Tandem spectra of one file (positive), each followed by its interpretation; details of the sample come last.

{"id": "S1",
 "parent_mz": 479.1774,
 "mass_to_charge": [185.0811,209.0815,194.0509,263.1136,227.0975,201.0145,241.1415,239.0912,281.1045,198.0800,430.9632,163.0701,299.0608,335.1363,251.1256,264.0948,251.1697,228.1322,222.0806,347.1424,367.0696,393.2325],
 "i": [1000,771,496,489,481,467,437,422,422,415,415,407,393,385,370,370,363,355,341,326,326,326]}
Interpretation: Composition C20H31O13+; not identified further. A better scan would help confirm this. Some main peaks are unassigned, so the spectrum may be mixed. RT = 2.3 min

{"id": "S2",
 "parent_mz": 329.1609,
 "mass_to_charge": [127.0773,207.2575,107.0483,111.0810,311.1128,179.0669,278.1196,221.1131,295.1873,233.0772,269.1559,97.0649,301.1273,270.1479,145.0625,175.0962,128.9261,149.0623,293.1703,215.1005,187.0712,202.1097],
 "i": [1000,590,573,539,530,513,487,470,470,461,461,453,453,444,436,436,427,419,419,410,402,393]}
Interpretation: Mass differences fit C2H4 to 301.1273. RT = 2.6 min

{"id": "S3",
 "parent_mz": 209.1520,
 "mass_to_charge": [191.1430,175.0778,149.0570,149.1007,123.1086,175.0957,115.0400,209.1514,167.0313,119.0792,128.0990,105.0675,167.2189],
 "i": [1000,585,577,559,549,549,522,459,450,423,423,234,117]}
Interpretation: Best ion formula, uncertain: C13H21O2+. A better scan would help confirm this. Some main peaks are unassigned, so the spectrum may be mixed. RT = 2.6 min

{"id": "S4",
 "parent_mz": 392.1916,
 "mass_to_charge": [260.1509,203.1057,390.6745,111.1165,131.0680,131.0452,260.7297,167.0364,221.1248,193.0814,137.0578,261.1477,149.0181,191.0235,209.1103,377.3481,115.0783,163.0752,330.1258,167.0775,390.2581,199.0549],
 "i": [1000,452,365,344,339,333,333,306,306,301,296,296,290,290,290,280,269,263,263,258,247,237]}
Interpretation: Mass differences fit C5H8O4 to 260.1509. Small ions: 111.1165 C8H15+. RT = 3.0 min

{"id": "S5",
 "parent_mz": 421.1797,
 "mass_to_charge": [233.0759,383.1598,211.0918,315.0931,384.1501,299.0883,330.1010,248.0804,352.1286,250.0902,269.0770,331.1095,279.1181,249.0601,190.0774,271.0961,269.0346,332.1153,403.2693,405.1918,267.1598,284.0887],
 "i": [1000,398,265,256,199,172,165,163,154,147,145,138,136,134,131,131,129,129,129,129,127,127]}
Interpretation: Unknown. RT = 3.2 min

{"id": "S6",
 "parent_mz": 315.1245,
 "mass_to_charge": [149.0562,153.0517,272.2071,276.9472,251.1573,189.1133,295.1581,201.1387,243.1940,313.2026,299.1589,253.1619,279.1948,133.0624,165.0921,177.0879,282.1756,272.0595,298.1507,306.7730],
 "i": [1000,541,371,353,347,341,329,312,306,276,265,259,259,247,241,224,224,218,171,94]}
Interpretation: Best ion formula, uncertain: C18H19O5+. A better scan would help confirm this. Some main peaks are unassigned, so the spectrum may be mixed. RT = 3.8 min

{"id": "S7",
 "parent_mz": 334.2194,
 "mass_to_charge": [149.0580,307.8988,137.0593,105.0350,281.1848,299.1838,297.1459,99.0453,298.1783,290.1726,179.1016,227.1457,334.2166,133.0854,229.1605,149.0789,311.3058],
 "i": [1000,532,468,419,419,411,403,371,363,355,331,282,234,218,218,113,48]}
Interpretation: Mass differences fit H2O + NH3 to 299.1838. Small ions: 99.0453 C5H7O2+. RT = 3.8 min

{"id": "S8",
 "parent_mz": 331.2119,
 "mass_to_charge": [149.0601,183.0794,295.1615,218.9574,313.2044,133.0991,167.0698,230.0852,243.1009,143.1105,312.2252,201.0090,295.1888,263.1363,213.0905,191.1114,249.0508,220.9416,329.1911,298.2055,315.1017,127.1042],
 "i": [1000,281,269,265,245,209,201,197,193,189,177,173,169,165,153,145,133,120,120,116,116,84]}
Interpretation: Mass differences fit 2 H2O to 295.1888. Tentative formulas, best first: C18H27N4O2+ (score 0.17, explains 41%). RT = 3.9 min

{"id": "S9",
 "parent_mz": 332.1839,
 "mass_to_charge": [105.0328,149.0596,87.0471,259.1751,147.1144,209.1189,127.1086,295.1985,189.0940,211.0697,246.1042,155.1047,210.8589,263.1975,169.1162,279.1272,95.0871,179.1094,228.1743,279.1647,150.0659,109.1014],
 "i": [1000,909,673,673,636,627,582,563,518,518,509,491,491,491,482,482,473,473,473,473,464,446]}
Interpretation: Best ion formula, uncertain: C19H26NO4+. A better scan would help confirm this. Some main peaks are unassigned, so the spectrum may be mixed. RT = 4.0 min

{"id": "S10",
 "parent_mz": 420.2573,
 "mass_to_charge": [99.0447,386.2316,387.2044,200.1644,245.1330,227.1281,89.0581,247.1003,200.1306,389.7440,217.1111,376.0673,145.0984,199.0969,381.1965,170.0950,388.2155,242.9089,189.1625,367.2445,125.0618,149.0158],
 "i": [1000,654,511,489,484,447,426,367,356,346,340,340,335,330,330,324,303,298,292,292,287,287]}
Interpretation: Small ions: 89.0581 C4H9O2+. RT = 4.0 min

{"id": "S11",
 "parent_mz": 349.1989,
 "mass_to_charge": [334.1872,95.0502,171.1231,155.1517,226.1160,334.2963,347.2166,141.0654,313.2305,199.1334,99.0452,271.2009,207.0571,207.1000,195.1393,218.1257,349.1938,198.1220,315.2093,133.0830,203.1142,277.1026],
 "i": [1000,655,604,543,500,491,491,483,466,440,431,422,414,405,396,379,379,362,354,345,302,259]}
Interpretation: Best ion formula, uncertain: C18H30NaO5+. Another ion of the same compound would help confirm this. Some main peaks are unassigned, so the spectrum may be mixed. RT = 4.7 min

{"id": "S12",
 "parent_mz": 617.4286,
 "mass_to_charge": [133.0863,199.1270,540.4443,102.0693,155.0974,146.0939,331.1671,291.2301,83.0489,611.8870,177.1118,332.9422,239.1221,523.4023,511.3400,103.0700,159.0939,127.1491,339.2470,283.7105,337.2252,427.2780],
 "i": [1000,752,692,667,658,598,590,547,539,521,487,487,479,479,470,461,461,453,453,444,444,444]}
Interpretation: Best ion formula, uncertain: C33H61O10+. Another ion of the same compound would help confirm this. Some main peaks are unassigned, so the spectrum may be mixed. RT = 6.7 min

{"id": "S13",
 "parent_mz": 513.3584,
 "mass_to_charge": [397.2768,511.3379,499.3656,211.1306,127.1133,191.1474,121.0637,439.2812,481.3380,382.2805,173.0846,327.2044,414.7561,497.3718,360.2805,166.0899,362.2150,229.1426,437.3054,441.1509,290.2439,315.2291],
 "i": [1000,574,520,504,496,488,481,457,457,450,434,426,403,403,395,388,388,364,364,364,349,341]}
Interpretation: Best ion formula, uncertain: C32H49O5+. Some main peaks are unassigned, so the spectrum may be mixed. RT = 7.0 min

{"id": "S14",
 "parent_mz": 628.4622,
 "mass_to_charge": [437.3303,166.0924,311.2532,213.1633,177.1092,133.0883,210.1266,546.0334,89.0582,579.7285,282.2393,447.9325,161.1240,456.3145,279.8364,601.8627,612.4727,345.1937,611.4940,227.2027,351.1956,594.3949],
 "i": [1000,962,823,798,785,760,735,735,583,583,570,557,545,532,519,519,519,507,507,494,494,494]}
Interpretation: Best ion formula, uncertain: C31H66NO11+. This spectrum alone may not be enough to confirm it. RT = 7.3 min

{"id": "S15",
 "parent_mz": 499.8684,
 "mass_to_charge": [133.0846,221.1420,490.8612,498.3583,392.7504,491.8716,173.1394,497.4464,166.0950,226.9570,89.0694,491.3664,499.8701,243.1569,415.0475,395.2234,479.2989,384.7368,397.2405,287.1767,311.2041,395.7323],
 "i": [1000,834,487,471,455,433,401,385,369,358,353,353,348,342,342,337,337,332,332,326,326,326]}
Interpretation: Small ions: 89.0694 C3H9N2O+. RT = 7.3 min

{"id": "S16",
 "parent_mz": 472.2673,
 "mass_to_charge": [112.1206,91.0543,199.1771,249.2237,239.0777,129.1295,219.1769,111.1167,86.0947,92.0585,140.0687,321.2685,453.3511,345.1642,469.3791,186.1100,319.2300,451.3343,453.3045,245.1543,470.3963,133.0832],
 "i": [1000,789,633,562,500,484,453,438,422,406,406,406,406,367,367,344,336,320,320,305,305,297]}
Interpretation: Best ion formula, uncertain: C27H38NO6+. A better scan would help confirm this. Some main peaks are unassigned, so the spectrum may be mixed. RT = 7.5 min

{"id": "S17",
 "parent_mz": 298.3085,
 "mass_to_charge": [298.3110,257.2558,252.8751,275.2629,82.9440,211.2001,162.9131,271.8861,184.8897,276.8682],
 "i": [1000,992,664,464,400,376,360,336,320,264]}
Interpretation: Best ion formula, uncertain: C19H40NO+. A better scan would help confirm this. Some main peaks are unassigned, so the spectrum may be mixed. RT = 8.5 min

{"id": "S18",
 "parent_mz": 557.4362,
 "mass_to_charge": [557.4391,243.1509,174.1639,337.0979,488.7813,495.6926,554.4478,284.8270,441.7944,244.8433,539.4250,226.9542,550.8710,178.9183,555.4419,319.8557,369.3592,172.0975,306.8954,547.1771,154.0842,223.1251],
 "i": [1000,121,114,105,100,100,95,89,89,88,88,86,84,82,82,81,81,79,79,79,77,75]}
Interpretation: Best ion formula, uncertain: C30H62NaO7+. Another ion of the same compound would help confirm this. RT = 8.9 min

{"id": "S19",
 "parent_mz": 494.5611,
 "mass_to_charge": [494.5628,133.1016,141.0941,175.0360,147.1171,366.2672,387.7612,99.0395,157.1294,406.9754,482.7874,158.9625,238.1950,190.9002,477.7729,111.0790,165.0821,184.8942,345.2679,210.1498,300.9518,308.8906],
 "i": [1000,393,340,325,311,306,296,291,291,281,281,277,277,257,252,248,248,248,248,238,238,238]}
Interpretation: Best ion formula, uncertain: C34H72N+. A better scan would help confirm this. Some main peaks are unassigned, so the spectrum may be mixed. RT = 8.9 min

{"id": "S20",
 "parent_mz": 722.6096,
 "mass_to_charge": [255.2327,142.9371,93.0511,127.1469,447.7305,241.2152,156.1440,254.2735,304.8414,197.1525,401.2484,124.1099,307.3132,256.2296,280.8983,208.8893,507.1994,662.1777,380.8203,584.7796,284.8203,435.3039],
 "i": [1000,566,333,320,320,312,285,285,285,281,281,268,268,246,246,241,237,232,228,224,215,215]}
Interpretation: Small ions: 127.1469 C9H19+. RT = 9.2 min

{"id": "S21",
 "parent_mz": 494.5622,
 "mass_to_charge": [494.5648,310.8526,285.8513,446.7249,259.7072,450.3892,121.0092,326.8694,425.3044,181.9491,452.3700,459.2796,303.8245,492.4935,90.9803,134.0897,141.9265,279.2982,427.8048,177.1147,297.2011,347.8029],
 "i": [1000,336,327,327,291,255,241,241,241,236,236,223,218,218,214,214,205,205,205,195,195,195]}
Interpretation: Best ion formula, uncertain: C34H72N+. A better scan would help confirm this. Some main peaks are unassigned, so the spectrum may be mixed. RT = 9.4 min

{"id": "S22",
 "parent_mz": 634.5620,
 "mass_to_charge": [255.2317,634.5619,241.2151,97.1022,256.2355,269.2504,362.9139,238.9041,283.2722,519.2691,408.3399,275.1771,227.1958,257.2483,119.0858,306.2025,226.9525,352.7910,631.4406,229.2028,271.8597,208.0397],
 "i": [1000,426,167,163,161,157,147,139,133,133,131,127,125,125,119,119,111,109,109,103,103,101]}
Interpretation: Small ions: 119.0858 C9H11+, 97.1022 C7H13+. RT = 9.7 min

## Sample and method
Organism: Homo sapiens
MS platform: maXis
Sample metadata: material: skin swab, Face; treatment: personal products before study; time: week 0.5; clinical group: healthy; method: C18 positive ESI, maXis Q-TOF
Project: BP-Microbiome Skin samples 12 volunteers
